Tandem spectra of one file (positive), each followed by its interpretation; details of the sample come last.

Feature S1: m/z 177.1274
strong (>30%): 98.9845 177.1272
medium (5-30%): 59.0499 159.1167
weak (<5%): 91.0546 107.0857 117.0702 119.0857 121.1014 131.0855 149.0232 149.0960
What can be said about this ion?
Ion formula C12H17O+; adduct and structure open. RT 20.3 min.

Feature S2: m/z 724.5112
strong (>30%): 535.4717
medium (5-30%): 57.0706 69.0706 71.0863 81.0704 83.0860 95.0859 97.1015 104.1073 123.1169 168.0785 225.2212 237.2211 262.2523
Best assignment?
Ion formula probably C37H75NO10P+. RT 20.3 min.
Annotated peaks: 57.0706 C4H9+; 69.0706 C5H9+; 71.0863 C5H11+; 81.0704 C6H9+; 83.0860 C6H11+; 95.0859 C7H11+; 97.1015 C7H13+; 123.1169 C9H15+; 168.0785 C5H15NO3P+; 225.2212 C15H29O+; 237.2211 C16H29O+; 535.4717 C34H63O4+ (C3H12NO6P lost)

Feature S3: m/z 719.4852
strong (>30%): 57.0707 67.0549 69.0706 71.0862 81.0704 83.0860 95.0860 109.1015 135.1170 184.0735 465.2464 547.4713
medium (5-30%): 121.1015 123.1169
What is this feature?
Low-mass fragments fit 135.1170 C10H15+, 123.1169 C9H15+, 121.1015 C9H13+, 109.1015 C8H13+, 95.0860 C7H11+, 83.0860 C6H11+, 81.0704 C6H9+, 71.0862 C5H11+. RT 20.4 min.

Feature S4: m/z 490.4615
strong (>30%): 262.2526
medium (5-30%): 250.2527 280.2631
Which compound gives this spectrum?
Ion C32H60NO2+, likely [M+H-H2O]+ of C32H61NO3; structure open. RT 20.5 min.
Annotated peaks: 250.2527 C17H32N+; 262.2526 C18H32N+

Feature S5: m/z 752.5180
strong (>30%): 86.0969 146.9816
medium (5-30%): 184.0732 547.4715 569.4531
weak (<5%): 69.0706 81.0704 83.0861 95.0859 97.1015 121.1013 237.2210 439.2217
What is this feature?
Ion C40H76NNaO8P+, likely [M+Na]+ of C40H76NO8P; structure open. RT 20.6 min.
Annotated peaks: 86.0969 C5H12N+; 146.9816 C2H5NaO4P+; 237.2210 C16H29O+; 547.4715 C33H64NaO4+

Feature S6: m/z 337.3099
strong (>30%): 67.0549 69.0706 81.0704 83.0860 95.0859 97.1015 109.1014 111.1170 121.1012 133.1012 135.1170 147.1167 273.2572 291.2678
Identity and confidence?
Ion formula C22H41O2+; adduct and structure open. RT 20.7 min.
Annotated peaks: 67.0549 C5H7+; 69.0706 C5H9+; 81.0704 C6H9+; 83.0860 C6H11+; 95.0859 C7H11+; 97.1015 C7H13+; 109.1014 C8H13+; 111.1170 C8H15+; 121.1012 C9H13+; 133.1012 C10H13+; 135.1170 C10H15+; 147.1167 C11H15+ (C11H26O2 lost)

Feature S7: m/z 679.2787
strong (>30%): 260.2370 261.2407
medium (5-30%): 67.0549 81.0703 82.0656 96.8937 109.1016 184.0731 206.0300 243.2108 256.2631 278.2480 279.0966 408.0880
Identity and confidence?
Low-mass fragments fit 109.1016 C8H13+, 82.0656 C5H8N+, 81.0703 C6H9+. RT 20.7 min.

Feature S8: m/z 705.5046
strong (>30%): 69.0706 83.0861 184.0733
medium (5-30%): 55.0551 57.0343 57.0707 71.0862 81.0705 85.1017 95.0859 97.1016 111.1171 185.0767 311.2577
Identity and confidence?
Low-mass fragments fit 111.1171 C8H15+, 97.1016 C7H13+, 95.0859 C7H11+, 85.1017 C6H13+, 83.0861 C6H11+, 81.0705 C6H9+. RT 20.7 min.

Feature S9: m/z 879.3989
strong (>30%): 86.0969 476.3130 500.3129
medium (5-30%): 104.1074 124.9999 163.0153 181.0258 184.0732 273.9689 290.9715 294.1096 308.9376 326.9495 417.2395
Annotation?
Low-mass fragments fit 104.1074 C5H14NO+, 86.0969 C5H12N+. RT 20.7 min.

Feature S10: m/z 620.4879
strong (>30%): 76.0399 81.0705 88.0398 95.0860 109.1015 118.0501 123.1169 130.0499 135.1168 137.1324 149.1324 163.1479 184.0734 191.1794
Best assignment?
Low-mass fragments fit 149.1324 C11H17+, 137.1324 C10H17+, 135.1168 C10H15+, 130.0499 C5H8NO3+, 123.1169 C9H15+, 118.0501 C4H8NO3+, 109.1015 C8H13+, 95.0860 C7H11+, 88.0398 C3H6NO2+, 81.0705 C6H9+, 76.0399 C2H6NO2+. RT 20.7 min.

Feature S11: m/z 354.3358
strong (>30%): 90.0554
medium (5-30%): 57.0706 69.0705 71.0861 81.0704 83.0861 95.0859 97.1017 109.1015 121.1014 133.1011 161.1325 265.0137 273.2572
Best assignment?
Ion C22H44NO2+, likely [M+H]+ of C22H43NO2; structure open. RT 20.7 min.
Annotated peaks: 57.0706 C4H9+; 69.0705 C5H9+; 71.0861 C5H11+; 81.0704 C6H9+; 83.0861 C6H11+; 90.0554 C3H8NO2+; 95.0859 C7H11+; 97.1017 C7H13+; 109.1015 C8H13+; 121.1014 C9H13+; 133.1011 C10H13+; 161.1325 C12H17+ (C10H27NO2 lost)

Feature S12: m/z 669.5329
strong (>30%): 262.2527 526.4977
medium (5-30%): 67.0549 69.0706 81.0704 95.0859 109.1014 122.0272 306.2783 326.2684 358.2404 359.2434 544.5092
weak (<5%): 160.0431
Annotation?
Low-mass fragments fit 109.1014 C8H13+, 95.0859 C7H11+, 81.0704 C6H9+. RT 20.8 min.

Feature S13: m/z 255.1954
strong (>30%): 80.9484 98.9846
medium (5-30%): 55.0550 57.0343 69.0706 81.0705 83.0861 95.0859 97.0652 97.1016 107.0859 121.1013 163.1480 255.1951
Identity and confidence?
Ion formula C15H27O3+; adduct and structure open. Some main peaks are unassigned, so the spectrum may be mixed. RT 20.8 min.

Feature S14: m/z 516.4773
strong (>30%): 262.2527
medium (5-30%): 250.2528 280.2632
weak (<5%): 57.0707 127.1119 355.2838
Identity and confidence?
A weak lead: Cer 34:3;O2, C34H63NO3, [M+H-H2O]+. RT 20.9 min.
Annotated peaks: 127.1119 C8H15O+; 250.2528 C17H32N+; 262.2527 C18H32N+; 280.2632 C18H34NO+

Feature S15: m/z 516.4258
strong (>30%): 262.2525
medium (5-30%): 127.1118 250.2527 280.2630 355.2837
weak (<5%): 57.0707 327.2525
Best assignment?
Ion formula probably C29H58NO6+. RT 20.9 min.
Annotated peaks: 57.0707 C4H9+; 127.1118 C8H15O+; 250.2527 C17H32N+; 262.2525 C18H32N+

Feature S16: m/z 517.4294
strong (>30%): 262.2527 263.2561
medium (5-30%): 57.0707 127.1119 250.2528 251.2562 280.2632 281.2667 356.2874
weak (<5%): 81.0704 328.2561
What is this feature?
Ion formula probably C29H58NO6+. What was isolated is the M+1 isotope of that ion. RT 21.0 min.

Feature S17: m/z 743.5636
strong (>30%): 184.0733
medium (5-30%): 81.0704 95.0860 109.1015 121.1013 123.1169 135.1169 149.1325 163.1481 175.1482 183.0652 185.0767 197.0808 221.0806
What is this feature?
Low-mass fragments fit 163.1481 C12H19+, 149.1325 C11H17+, 135.1169 C10H15+, 123.1169 C9H15+, 121.1013 C9H13+, 109.1015 C8H13+, 95.0860 C7H11+, 81.0704 C6H9+. RT 21.0 min.

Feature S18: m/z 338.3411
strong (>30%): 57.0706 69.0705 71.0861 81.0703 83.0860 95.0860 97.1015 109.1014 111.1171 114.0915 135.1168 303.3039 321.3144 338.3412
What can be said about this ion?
Ion C22H44NO+, likely [M+H]+ of C22H43NO; structure open. RT 21.2 min.
Annotated peaks: 57.0706 C4H9+; 69.0705 C5H9+; 71.0861 C5H11+; 81.0703 C6H9+; 83.0860 C6H11+; 95.0860 C7H11+; 97.1015 C7H13+; 109.1014 C8H13+; 111.1171 C8H15+; 114.0915 C6H12NO+; 135.1168 C10H15+; 338.3412 precursor

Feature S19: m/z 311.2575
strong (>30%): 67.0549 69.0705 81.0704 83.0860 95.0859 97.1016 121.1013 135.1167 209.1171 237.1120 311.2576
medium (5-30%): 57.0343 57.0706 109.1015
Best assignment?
Ion formula C19H35O3+; adduct and structure open. RT 21.2 min.
Annotated peaks: 57.0343 C3H5O+; 57.0706 C4H9+; 67.0549 C5H7+; 69.0705 C5H9+; 81.0704 C6H9+; 83.0860 C6H11+; 95.0859 C7H11+; 97.1016 C7H13+; 109.1015 C8H13+; 121.1013 C9H13+ (C10H22O3 lost); 135.1167 C10H15+ (C9H20O3 lost); 311.2576 precursor

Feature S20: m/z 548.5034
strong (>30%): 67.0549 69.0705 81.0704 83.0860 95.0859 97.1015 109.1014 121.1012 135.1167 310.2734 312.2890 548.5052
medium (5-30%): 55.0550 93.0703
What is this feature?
Ion formula probably C35H66NO3+. RT 21.2 min.
Chance of each structure for C35H62O3 [M+NH4]+: Epoxymurin-A, CCCCCCCCCCCCC=CCCC1OC1CCCCCCCCCCCCC1=CC(C)OC1=O 0.22; something else 0.78
Annotated peaks: 55.0550 C4H7+; 67.0549 C5H7+; 69.0705 C5H9+; 81.0704 C6H9+; 83.0860 C6H11+; 93.0703 C7H9+; 95.0859 C7H11+; 97.1015 C7H13+; 109.1014 C8H13+; 121.1012 C9H13+; 135.1167 C10H15+; 548.5052 precursor

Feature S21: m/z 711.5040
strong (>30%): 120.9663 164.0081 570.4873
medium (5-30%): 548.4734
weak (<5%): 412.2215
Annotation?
A weak lead: PE-Cer 35:2;O3, C37H73N2O7P, [M+Na]+. RT 21.3 min.
Annotated peaks: 164.0081 C2H8NNaO4P+; 570.4873 C35H65NNaO3+ (C2H8NO4P lost)

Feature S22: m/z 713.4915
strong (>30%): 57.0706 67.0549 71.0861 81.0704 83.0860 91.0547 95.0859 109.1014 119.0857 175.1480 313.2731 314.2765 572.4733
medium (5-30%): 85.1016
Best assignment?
Ion formula probably C39H71NO8P+. What was isolated is the M+1 isotope of that ion. RT 21.3 min.

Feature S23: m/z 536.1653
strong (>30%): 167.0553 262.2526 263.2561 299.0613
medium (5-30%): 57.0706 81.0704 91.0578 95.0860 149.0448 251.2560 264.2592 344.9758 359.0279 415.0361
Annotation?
Likely siloxane background ion. A better scan would help confirm this. RT 21.4 min.

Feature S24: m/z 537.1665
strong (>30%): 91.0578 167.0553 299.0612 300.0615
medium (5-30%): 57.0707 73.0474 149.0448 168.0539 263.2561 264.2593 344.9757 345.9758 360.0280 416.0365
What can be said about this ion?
Likely siloxane background ion. RT 21.4 min.

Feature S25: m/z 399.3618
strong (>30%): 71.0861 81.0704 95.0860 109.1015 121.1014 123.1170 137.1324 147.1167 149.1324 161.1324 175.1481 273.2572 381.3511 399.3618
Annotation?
Ion formula C28H47O+; adduct and structure open. Class: Steroids and steroid derivatives. RT 21.4 min.
Annotated peaks: 71.0861 C5H11+; 81.0704 C6H9+; 95.0860 C7H11+; 109.1015 C8H13+; 121.1014 C9H13+; 123.1170 C9H15+; 137.1324 C10H17+; 147.1167 C11H15+; 149.1324 C11H17+; 161.1324 C12H17+; 175.1481 C13H19+; 399.3618 precursor

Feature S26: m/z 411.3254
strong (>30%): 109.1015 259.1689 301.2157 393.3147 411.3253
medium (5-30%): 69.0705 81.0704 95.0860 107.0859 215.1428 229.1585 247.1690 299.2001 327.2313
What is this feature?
Ion formula C28H43O2+; adduct and structure open. RT 21.4 min.
Annotated peaks: 69.0705 C5H9+; 81.0704 C6H9+; 95.0860 C7H11+; 107.0859 C8H11+; 109.1015 C8H13+; 215.1428 C15H19O+ (C13H24O lost); 229.1585 C16H21O+ (C12H22O lost); 247.1690 C16H23O2+ (C12H20 lost); 259.1689 C17H23O2+ (C11H20 lost); 411.3253 precursor

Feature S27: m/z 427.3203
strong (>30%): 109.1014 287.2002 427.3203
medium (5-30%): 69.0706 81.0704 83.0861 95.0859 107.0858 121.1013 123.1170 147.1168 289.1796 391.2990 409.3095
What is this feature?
Ion formula C28H43O3+; adduct and structure open. RT 21.4 min.
Annotated peaks: 69.0706 C5H9+; 81.0704 C6H9+; 83.0861 C6H11+; 95.0859 C7H11+; 107.0858 C8H11+; 109.1014 C8H13+; 121.1013 C9H13+; 123.1170 C9H15+; 147.1168 C11H15+; 289.1796 C18H25O3+ (C10H18 lost); 427.3203 precursor

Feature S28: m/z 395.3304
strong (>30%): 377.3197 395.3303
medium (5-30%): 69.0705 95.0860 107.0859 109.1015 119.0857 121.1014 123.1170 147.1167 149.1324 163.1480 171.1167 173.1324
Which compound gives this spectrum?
Ion formula C28H43O+; adduct and structure open. RT 21.4 min.
Annotated peaks: 69.0705 C5H9+; 95.0860 C7H11+; 107.0859 C8H11+; 109.1015 C8H13+; 119.0857 C9H11+; 121.1014 C9H13+; 123.1170 C9H15+; 147.1167 C11H15+; 149.1324 C11H17+; 163.1480 C12H19+; 171.1167 C13H15+; 173.1324 C13H17+; 395.3303 precursor

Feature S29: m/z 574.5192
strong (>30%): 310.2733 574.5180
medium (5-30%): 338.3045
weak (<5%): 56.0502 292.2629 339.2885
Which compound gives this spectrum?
Ion formula probably C37H68NO3+. This spectrum alone may not be enough to confirm it. RT 21.5 min.

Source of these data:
Study organism: Bathymodiolus antarcticus|1684310
Mass spectrometer: Q Exactive
Preparation in this study: Gill filament tissue extracts analysed by UPLC-MS/MS on a Q Exactive.
Study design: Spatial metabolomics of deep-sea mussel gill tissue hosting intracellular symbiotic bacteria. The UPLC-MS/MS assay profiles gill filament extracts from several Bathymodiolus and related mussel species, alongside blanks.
Material: gill filament
Study: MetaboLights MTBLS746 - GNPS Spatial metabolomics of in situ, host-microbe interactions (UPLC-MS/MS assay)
Keywords: GNPS Metabolomics MetaboLights
Accession: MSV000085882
